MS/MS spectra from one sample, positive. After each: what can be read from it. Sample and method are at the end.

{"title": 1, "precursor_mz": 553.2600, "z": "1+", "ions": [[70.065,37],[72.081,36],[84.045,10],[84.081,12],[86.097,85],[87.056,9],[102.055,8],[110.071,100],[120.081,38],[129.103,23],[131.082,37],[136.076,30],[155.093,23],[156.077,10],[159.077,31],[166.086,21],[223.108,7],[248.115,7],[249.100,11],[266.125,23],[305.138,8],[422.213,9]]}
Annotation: By mass alone: 159.077 C6H11N2O3+, 156.077 C6H10N3O2+, 155.093 C6H11N4O+, 136.076 C8H10NO+, 131.082 C5H11N2O2+, 120.081 C8H10N+, 110.071 C5H8N3+, 102.055 C4H8NO2+, 87.056 C3H7N2O+, 86.097 C5H12N+, 84.081 C5H10N+, 84.045 C4H6NO+, 72.081 C4H10N+, 70.065 C4H8N+. Possible markers: 136.076 (tyrosine immonium), 120.081 (phenylalanine immonium), 110.071 (histidine immonium). Observed at 1.8 min.

{"title": 2, "precursor_mz": 560.3100, "z": "1+", "ions": [[70.066,95,"C4H8N+"],[72.081,58,"C4H10N+"],[84.044,7,"C4H6NO+"],[84.081,21,"C5H10N+"],[86.097,100,"C5H12N+"],[102.055,6,"C4H8NO2+"],[110.071,19,"C5H8N3+"],[129.102,27],[130.050,7,"C5H8NO3+"],[136.077,9,"C8H10NO+"],[147.077,8,"C5H11N2O3+"],[159.077,18,"C6H11N2O3+"],[171.112,7],[173.129,8,"C8H17N2O2+"],[194.035,6],[200.140,9,"C9H18N3O2+"],[201.087,6,"C8H13N2O4+"],[201.124,8,"C9H17N2O3+"],[215.139,8,"C10H19N2O3+"],[245.115,7,"C10H17N2O5+"],[310.176,7,"C15H24N3O4+"],[502.726,7]]}
Annotation: Ion formula probably C25H46N5O7S+. The call may need more than this one scan. Confidence 0.65. Observed at 1.8 min.

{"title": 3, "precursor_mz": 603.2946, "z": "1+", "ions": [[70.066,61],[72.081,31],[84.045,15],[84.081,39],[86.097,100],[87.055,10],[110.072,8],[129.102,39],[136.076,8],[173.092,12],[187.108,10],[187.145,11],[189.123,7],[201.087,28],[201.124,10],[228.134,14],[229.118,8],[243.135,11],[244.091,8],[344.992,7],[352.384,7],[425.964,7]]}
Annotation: By mass alone: 173.092 C7H13N2O3+, 136.076 C8H10NO+, 87.055 C3H7N2O+, 86.097 C5H12N+, 84.081 C5H10N+, 84.045 C4H6NO+, 72.081 C4H10N+, 70.066 C4H8N+. Possible markers: 86.097 (leucine or isoleucine immonium), 84.081 (lysine or pipecolate immonium), 70.066 (proline immonium). Candidate ion formulas, none certain: C20H43N8O13+ (score 0.09, explains 97%). Observed at 1.8 min.

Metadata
Organism or sample type: Mus musculus
Instrument: Q Exactive
Extract: methanol-water (1:1)
Method: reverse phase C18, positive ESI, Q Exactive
Dataset: ABX 3D Mouse Plates 1-16
Tags: 3DMouse
